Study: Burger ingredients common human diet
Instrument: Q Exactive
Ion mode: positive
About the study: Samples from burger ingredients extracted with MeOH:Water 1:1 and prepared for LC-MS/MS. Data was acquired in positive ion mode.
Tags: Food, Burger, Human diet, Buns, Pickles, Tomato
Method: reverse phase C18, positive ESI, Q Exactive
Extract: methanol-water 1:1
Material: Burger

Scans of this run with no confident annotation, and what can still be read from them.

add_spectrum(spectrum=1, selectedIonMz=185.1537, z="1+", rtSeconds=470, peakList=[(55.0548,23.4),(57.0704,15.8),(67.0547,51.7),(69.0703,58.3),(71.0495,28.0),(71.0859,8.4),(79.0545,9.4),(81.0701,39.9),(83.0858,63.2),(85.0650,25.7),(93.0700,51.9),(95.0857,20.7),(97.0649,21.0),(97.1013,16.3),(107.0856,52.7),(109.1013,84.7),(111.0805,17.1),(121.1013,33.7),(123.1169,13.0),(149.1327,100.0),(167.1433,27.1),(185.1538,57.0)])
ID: Likely delta-Undecalactone, CCCCCCC1CCCC(=O)O1 or a close isomer (C11H20O2, [M+H]+). Estimated probability 0.79.
Peaks:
  185.1538: precursor
  167.1433: C11H19O+ (loss of H2O)
  149.1327: C11H17+ (loss of 2 H2O)
  123.1169: C9H15+ (loss of C2H6O2)
  121.1013: C9H13+ (loss of C2H8O2)
  111.0805: C7H11O+ (loss of C4H10O)
  109.1013: C8H13+ (loss of C3H8O2)
  107.0856: C8H11+ (loss of C3H10O2)
  97.1013: C7H13+ (loss of C4H8O2)
  97.0649: C6H9O+ (loss of C5H12O)
  95.0857: C7H11+ (loss of C4H10O2)
  93.0700: C7H9+ (loss of C4H12O2)
  85.0650: C5H9O+ (loss of C6H12O)
  83.0858: C6H11+ (loss of C5H10O2)
  81.0701: C6H9+ (loss of C5H12O2)
  79.0545: C6H7+ (loss of C5H14O2)
  71.0859: C5H11+ (loss of C6H10O2)
  71.0495: C4H7O+ (loss of C7H14O)
  69.0703: C5H9+ (loss of C6H12O2)
  67.0547: C5H7+ (loss of C6H14O2)
  57.0704: C4H9+ (loss of C7H12O2)
  55.0548: C4H7+ (loss of C7H14O2)
Chance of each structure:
  31% delta-Undecalactone, CCCCCCC1CCCC(=O)O1 as [M+H]+
  6% 11-hydroxyundecanoic acid, O=C(O)CCCCCCCCCCO as [M+H-H2O]+
  4% CCCCCCC1(C)CCC(=O)O1 as [M+H]+
  59% not listed

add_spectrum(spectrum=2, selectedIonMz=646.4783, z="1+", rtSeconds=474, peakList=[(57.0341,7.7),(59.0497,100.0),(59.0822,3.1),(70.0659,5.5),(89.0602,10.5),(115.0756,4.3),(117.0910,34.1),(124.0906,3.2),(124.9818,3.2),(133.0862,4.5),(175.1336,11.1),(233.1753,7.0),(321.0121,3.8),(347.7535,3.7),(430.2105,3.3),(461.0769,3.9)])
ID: Candidate ion formulas, none certain: C37H64N3O6+ (73% of fragment height). Small ions: 117.0910 C6H13O2+, 89.0602 C4H9O2+, 70.0659 C4H8N+, 59.0497 C3H7O+, 57.0341 C3H5O+.

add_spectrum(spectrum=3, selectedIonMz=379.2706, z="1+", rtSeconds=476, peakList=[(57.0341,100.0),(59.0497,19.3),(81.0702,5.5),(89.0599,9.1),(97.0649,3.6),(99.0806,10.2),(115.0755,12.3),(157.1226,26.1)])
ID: Best ion formula, uncertain: C19H39O7+. Class: Organooxygen compounds. Estimated probability 0.90.
Peaks:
  157.1226: C9H17O2+
  115.0755: C6H11O2+
  99.0806: C6H11O+
  89.0599: C4H9O2+
  81.0702: C6H9+
  59.0497: C3H7O+
  57.0341: C3H5O+

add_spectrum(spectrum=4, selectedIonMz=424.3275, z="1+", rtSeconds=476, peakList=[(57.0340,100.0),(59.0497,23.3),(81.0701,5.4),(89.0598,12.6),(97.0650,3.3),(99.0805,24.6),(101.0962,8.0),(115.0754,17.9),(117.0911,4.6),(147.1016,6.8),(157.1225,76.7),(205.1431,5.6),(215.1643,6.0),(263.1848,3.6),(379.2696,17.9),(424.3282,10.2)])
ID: Tentatively C=CCOCC(C)OCC(C)OCC(C)OCC(C)OCC(C)OCC(C)O or a related isomer (C21H42O7, [M+NH4]+). Class: Organooxygen compounds. Estimated probability 0.51.
Peaks:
  424.3282: precursor
  379.2696: C19H39O7+ (loss of C2H7N)
  215.1643: C12H23O3+
  205.1431: C10H21O4+
  157.1225: C9H17O2+
  147.1016: C7H15O3+
  117.0911: C6H13O2+
  115.0754: C6H11O2+
  101.0962: C6H13O+
  99.0805: C6H11O+
  89.0598: C4H9O2+
  81.0701: C6H9+
  59.0497: C3H7O+
  57.0340: C3H5O+
Chance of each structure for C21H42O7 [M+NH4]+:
  36% C=CCOCC(C)OCC(C)OCC(C)OCC(C)OCC(C)OCC(C)O
  3% C=CCOC(C)COC(C)COC(C)COC(C)COC(C)COC(C)CO (in silico)
  61% not listed

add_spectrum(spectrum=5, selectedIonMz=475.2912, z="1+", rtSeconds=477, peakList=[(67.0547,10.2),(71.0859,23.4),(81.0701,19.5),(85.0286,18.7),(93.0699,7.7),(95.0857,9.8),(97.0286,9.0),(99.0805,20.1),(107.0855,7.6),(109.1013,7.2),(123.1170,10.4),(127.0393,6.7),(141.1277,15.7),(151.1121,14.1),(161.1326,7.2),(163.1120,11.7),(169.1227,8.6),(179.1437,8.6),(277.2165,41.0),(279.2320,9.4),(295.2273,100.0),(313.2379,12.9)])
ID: Best ion formula, uncertain: C24H43O9+. Estimated probability 0.76.
Peaks:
  313.2379: C18H33O4+ (loss of C6H10O5)
  295.2273: C18H31O3+ (loss of C6H12O6)
  279.2320: C18H31O2+ (loss of C6H12O7)
  277.2165: C18H29O2+ (loss of C6H14O7)
  179.1437: C12H19O+
  169.1227: C10H17O2+
  163.1120: C11H15O+
  161.1326: C12H17+
  151.1121: C10H15O+
  141.1277: C9H17O+
  127.0393: C6H7O3+
  123.1170: C9H15+
  109.1013: C8H13+
  107.0855: C8H11+
  99.0805: C6H11O+
  97.0286: C5H5O2+
  95.0857: C7H11+
  93.0699: C7H9+
  85.0286: C4H5O2+
  81.0701: C6H9+
  71.0859: C5H11+
  67.0547: C5H7+

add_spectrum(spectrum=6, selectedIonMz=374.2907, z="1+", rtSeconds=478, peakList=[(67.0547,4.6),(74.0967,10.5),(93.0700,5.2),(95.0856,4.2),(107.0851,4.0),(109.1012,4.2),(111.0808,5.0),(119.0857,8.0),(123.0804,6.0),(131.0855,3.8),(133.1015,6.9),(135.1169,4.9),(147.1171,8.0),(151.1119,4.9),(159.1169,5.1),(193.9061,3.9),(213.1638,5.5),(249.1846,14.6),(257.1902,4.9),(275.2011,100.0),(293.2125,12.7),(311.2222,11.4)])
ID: Best ion formula, uncertain: C20H40NO5+. Estimated probability 0.55.
Peaks:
  311.2222: C18H31O4+ (loss of C2H9NO)
  293.2125: C18H29O3+ (loss of C2H11NO2)
  275.2011: C18H27O2+ (loss of C2H13NO3)
  257.1902: C18H25O+ (loss of C2H15NO4)
  159.1169: C12H15+
  151.1119: C10H15O+
  147.1171: C11H15+
  135.1169: C10H15+
  133.1015: C10H13+
  123.0804: C8H11O+
  119.0857: C9H11+
  111.0808: C7H11O+
  109.1012: C8H13+
  95.0856: C7H11+
  93.0700: C7H9+
  67.0547: C5H7+

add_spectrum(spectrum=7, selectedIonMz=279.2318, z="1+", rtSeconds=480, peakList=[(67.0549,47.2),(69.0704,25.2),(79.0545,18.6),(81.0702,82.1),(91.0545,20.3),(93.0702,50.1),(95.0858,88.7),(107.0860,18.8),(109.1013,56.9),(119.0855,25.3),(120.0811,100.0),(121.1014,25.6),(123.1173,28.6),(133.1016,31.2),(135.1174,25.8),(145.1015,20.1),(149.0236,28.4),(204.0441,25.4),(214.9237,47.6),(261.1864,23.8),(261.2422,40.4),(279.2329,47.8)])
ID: Small ions: 135.1174 C10H15+, 133.1016 C10H13+, 123.1173 C9H15+, 121.1014 C9H13+, 119.0855 C9H11+, 109.1013 C8H13+, 107.0860 C8H11+, 95.0858 C7H11+, 93.0702 C7H9+, 91.0545 C7H7+, 81.0702 C6H9+, 79.0545 C6H7+, 69.0704 C5H9+, 67.0549 C5H7+.

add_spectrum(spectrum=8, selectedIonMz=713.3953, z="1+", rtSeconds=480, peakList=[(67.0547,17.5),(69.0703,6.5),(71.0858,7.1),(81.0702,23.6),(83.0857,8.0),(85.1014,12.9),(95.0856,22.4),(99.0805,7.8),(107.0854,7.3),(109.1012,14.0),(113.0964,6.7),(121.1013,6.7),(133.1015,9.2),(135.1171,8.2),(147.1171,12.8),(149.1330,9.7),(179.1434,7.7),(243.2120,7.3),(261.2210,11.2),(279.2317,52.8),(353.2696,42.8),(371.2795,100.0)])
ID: Candidate ion formulas, none certain: C33H61O16+ (100% of fragment height); C37H63O9P2+ (100% of fragment height). Top candidate: [M+H]+ of C33H60O16. Under C33H61O16+: peaks explained: 371.2795 C21H39O5+, 353.2696 C21H37O4+, 279.2317 C18H31O2+, 261.2210 C18H29O+, 243.2120 C18H27+, 179.1434 C12H19O+, 149.1330 C11H17+, 147.1171 C11H15+, 135.1171 C10H15+, 133.1015 C10H13+, 121.1013 C9H13+, 113.0964 C7H13O+, 109.1012 C8H13+, 107.0854 C8H11+, 99.0805 C6H11O+, 95.0856 C7H11+, 85.1014 C6H13+, 83.0857 C6H11+, 81.0702 C6H9+, 71.0858 C5H11+, 69.0703 C5H9+, 67.0547 C5H7+.

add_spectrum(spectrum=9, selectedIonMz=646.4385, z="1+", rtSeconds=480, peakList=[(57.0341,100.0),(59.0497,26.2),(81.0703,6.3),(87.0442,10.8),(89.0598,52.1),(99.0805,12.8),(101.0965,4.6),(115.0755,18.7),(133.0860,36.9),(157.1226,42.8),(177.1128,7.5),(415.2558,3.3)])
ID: Best ion formula, uncertain: C30H64NO13+. The call may need more than this one scan. Estimated probability 0.60.
Peaks:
  177.1128: C8H17O4+
  157.1226: C9H17O2+
  133.0860: C6H13O3+
  115.0755: C6H11O2+
  101.0965: C6H13O+
  99.0805: C6H11O+
  89.0598: C4H9O2+
  87.0442: C4H7O2+
  81.0703: C6H9+
  59.0497: C3H7O+
  57.0341: C3H5O+
Chance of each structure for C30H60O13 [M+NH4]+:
  38% CCCCCCCC(=O)OCCOCCOCCOCCOCCOCCOCCOCCOCCOCCOCCO
  4% CCCCC(CC)C(=O)OCCOCCOCCOCCOCCOCCOCCOCCOCCOCCOCCO
  58% not listed

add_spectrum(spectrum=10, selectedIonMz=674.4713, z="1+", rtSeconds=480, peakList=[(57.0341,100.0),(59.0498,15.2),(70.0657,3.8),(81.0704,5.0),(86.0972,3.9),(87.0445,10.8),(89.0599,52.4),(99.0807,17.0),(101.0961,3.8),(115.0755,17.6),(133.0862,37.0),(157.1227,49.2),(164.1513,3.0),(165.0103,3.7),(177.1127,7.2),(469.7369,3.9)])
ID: Small ions: 157.1227 C9H17O2+, 133.0862 C6H13O3+, 115.0755 C6H11O2+, 99.0807 C6H11O+, 89.0599 C4H9O2+, 87.0445 C4H7O2+, 81.0704 C6H9+, 59.0498 C3H7O+, 57.0341 C3H5O+.

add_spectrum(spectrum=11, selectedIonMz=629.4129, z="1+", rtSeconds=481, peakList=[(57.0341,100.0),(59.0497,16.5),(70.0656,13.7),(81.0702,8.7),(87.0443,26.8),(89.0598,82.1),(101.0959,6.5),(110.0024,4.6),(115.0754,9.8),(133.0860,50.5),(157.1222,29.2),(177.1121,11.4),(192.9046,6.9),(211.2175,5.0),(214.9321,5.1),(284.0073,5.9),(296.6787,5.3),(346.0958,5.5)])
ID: Candidate ion formulas, none certain: C31H57N4O9+ (87% of fragment height); C34H58N2NaO7+ (87% of fragment height). Small ions: 157.1222 C9H17O2+, 133.0860 C6H13O3+, 115.0754 C6H11O2+, 101.0959 C6H13O+, 89.0598 C4H9O2+, 87.0443 C4H7O2+, 81.0702 C6H9+, 70.0656 C4H8N+, 59.0497 C3H7O+, 57.0341 C3H5O+.

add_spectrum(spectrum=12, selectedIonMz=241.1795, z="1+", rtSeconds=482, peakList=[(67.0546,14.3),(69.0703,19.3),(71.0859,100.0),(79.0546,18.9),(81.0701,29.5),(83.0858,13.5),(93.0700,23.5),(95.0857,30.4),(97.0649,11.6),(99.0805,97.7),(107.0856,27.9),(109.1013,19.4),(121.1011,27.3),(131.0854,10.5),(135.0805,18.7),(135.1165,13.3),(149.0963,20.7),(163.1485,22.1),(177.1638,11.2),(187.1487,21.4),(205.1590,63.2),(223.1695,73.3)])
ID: Tentatively the lipid FA 14:2;O (C14H24O3, [M+H]+). Estimated probability 0.57.
Peaks:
  223.1695: C14H23O2+ (loss of H2O)
  205.1590: C14H21O+ (loss of 2 H2O)
  187.1487: C14H19+ (loss of 3 H2O)
  177.1638: C13H21+ (loss of CH2O2 + H2O)
  163.1485: C12H19+ (loss of C2H6O3)
  135.1165: C10H15+ (loss of C4H10O3)
  131.0854: C10H11+ (loss of C4H14O3)
  121.1011: C9H13+ (loss of C5H12O3)
  109.1013: C8H13+ (loss of C6H12O3)
  107.0856: C8H11+ (loss of C6H14O3)
  99.0805: C6H11O+ (loss of C8H14O2)
  97.0649: C6H9O+ (loss of C8H16O2)
  95.0857: C7H11+ (loss of C7H14O3)
  93.0700: C7H9+ (loss of C7H16O3)
  83.0858: C6H11+ (loss of C8H14O3)
  81.0701: C6H9+ (loss of C8H16O3)
  79.0546: C6H7+ (loss of C8H18O3)
  71.0859: C5H11+ (loss of C9H14O3)
  69.0703: C5H9+ (loss of C9H16O3)
  67.0546: C5H7+ (loss of C9H18O3)

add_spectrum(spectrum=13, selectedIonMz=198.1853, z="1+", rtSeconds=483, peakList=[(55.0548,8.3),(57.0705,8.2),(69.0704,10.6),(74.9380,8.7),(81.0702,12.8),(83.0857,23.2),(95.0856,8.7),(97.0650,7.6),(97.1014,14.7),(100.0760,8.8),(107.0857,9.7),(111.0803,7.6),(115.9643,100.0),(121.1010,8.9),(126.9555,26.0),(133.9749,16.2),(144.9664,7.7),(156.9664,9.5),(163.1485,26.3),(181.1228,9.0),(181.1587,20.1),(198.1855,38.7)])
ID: Best ion formula, uncertain: C12H24NO+.

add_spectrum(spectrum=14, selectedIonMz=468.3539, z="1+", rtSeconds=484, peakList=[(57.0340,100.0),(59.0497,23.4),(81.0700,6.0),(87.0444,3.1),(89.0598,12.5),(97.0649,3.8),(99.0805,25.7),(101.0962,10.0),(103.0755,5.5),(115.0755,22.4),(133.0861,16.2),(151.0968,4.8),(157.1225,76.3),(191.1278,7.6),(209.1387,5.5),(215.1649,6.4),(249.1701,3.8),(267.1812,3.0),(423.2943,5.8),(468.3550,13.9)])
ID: C23H50NO8+; most likely C23H46O8 as [M+NH4]+. No structure assigned. Class: Organooxygen compounds. Estimated probability 0.80.
Peaks:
  468.3550: precursor
  423.2943: C21H43O8+ (loss of C2H7N)
  215.1649: C12H23O3+
  209.1387: C9H21O5+
  191.1278: C9H19O4+
  157.1225: C9H17O2+
  151.0968: C6H15O4+
  133.0861: C6H13O3+
  115.0755: C6H11O2+
  103.0755: C5H11O2+
  101.0962: C6H13O+
  99.0805: C6H11O+
  89.0598: C4H9O2+
  81.0700: C6H9+
  59.0497: C3H7O+
  57.0340: C3H5O+

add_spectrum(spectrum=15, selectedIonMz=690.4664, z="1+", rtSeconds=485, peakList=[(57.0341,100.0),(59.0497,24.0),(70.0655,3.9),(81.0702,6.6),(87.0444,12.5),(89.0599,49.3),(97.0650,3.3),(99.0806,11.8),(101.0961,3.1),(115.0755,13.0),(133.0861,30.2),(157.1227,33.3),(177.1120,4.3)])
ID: Candidate ion formulas, none certain: C36H65N3NaO8+ (96% of fragment height). Small ions: 157.1227 C9H17O2+, 133.0861 C6H13O3+, 115.0755 C6H11O2+, 99.0806 C6H11O+, 89.0599 C4H9O2+, 87.0444 C4H7O2+, 81.0702 C6H9+, 59.0497 C3H7O+, 57.0341 C3H5O+.

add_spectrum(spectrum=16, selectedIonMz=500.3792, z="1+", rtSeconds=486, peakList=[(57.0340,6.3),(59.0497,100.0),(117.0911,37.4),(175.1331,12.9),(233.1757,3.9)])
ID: Likely PPG (8), CC(O)COC(C)COC(C)COC(C)COC(C)COC(C)COC(C)COC(C)CO (C24H50O9, [M+NH4]+). Class: Organooxygen compounds. Estimated probability 0.72.
Peaks:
  175.1331: C9H19O3+
  117.0911: C6H13O2+
  59.0497: C3H7O+
  57.0340: C3H5O+
Chance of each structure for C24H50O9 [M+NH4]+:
  72% PPG (8), CC(O)COC(C)COC(C)COC(C)COC(C)COC(C)COC(C)COC(C)CO
  6% CC(O)COC(C)COC(C)COC(C)COCC(C)OCC(C)OCC(C)OCC(C)O
  22% not listed

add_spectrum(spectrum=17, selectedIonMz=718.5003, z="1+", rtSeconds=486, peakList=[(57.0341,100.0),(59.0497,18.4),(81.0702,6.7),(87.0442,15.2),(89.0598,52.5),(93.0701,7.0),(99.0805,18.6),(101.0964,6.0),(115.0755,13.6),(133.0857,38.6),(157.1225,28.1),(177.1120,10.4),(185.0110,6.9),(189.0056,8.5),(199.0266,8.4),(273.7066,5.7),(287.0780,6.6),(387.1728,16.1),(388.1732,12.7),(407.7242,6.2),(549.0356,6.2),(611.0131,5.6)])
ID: Candidate ion formulas, none certain: C38H73NO9P+ (94% of fragment height); C40H68N3O8+ (94% of fragment height). Small ions: 157.1225 C9H17O2+, 115.0755 C6H11O2+, 101.0964 C6H13O+, 99.0805 C6H11O+, 93.0701 C7H9+, 89.0598 C4H9O2+, 87.0442 C4H7O2+, 81.0702 C6H9+, 59.0497 C3H7O+, 57.0341 C3H5O+.

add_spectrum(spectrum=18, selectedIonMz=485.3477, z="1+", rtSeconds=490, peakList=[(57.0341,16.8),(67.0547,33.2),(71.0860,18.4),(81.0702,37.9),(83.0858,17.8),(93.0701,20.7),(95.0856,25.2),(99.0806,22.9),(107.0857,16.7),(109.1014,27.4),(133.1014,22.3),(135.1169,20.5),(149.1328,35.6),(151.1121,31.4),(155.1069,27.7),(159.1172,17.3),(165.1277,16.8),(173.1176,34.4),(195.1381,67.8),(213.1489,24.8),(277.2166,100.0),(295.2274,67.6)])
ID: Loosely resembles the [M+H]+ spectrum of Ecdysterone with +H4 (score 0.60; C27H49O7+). Candidate ion formulas, none certain: C27H49O7+ (100% of fragment height). Top candidate: [M+H]+ of C27H48O7. Under C27H49O7+: main product ions: 295.2274 C18H31O3+, 277.2166 C18H29O2+, 213.1489 C12H21O3+, 195.1381 C12H19O2+, 173.1176 C9H17O3+, 165.1277 C11H17O+, 159.1172 C12H15+, 155.1069 C9H15O2+, 151.1121 C10H15O+, 149.1328 C11H17+, 135.1169 C10H15+, 133.1014 C10H13+, 109.1014 C8H13+, 107.0857 C8H11+, 99.0806 C6H11O+, 95.0856 C7H11+, 93.0701 C7H9+, 83.0858 C6H11+, 81.0702 C6H9+, 71.0860 C5H11+, 67.0547 C5H7+, 57.0341 C3H5O+.

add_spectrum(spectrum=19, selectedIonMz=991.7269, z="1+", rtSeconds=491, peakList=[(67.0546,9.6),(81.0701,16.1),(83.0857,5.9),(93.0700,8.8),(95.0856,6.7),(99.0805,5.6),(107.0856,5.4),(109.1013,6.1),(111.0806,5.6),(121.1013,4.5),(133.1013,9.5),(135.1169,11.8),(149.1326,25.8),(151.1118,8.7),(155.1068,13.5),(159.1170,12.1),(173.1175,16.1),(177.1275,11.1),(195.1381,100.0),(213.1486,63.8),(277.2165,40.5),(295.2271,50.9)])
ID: Small ions: 173.1175 C9H17O3+, 159.1170 C12H15+, 155.1068 C9H15O2+, 151.1118 C10H15O+, 149.1326 C11H17+, 135.1169 C10H15+, 133.1013 C10H13+, 111.0806 C7H11O+, 109.1013 C8H13+, 107.0856 C8H11+, 99.0805 C6H11O+, 95.0856 C7H11+, 93.0700 C7H9+, 83.0857 C6H11+, 81.0701 C6H9+, 67.0546 C5H7+.

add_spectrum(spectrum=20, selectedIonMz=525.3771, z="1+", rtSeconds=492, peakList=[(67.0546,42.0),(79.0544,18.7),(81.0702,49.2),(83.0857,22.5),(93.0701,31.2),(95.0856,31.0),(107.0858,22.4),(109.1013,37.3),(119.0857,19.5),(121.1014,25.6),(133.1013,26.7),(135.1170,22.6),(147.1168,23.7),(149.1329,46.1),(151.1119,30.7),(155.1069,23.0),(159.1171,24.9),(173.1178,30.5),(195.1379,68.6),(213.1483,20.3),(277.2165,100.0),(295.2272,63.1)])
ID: Candidate ion formulas, none certain: C30H53O7+ (100% of fragment height). Small ions: 173.1178 C9H17O3+, 159.1171 C12H15+, 155.1069 C9H15O2+, 151.1119 C10H15O+, 149.1329 C11H17+, 147.1168 C11H15+, 135.1170 C10H15+, 133.1013 C10H13+, 121.1014 C9H13+, 119.0857 C9H11+, 109.1013 C8H13+, 107.0858 C8H11+, 95.0856 C7H11+, 93.0701 C7H9+, 83.0857 C6H11+, 81.0702 C6H9+, 79.0544 C6H7+, 67.0546 C5H7+.

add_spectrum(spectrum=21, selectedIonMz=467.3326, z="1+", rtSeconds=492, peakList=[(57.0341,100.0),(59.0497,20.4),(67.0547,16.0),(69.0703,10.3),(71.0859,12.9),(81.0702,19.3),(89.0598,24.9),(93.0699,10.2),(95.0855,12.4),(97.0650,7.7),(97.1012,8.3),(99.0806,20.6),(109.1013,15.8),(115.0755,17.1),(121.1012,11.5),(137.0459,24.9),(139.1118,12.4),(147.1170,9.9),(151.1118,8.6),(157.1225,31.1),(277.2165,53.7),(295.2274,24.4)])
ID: Small ions: 157.1225 C9H17O2+, 151.1118 C10H15O+, 147.1170 C11H15+, 139.1118 C9H15O+, 137.0459 C5H5N4O+, 121.1012 C9H13+, 115.0755 C6H11O2+, 109.1013 C8H13+, 99.0806 C6H11O+, 97.1012 C7H13+, 97.0650 C6H9O+, 95.0855 C7H11+, 93.0699 C7H9+, 89.0598 C4H9O2+, 81.0702 C6H9+, 71.0859 C5H11+, 69.0703 C5H9+, 67.0547 C5H7+, 59.0497 C3H7O+, 57.0341 C3H5O+.

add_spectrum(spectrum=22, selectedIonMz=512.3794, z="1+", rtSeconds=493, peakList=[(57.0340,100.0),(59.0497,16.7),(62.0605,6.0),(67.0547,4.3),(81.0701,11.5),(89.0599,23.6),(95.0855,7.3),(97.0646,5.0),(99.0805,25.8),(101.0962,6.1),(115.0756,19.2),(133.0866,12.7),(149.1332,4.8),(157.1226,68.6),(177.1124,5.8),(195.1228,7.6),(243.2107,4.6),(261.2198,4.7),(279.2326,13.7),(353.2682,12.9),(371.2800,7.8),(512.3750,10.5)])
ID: C25H54NO9+; most likely C25H50O9 as [M+NH4]+. No structure assigned. Class: Organooxygen compounds. Estimated probability 0.83.
Peaks:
  512.3750: precursor
  279.2326: C18H31O2+
  243.2107: C18H27+
  195.1228: C8H19O5+
  177.1124: C8H17O4+
  157.1226: C9H17O2+
  149.1332: C11H17+
  133.0866: C6H13O3+
  115.0756: C6H11O2+
  101.0962: C6H13O+
  99.0805: C6H11O+
  97.0646: C6H9O+
  95.0855: C7H11+
  89.0599: C4H9O2+
  81.0701: C6H9+
  67.0547: C5H7+
  59.0497: C3H7O+
  57.0340: C3H5O+
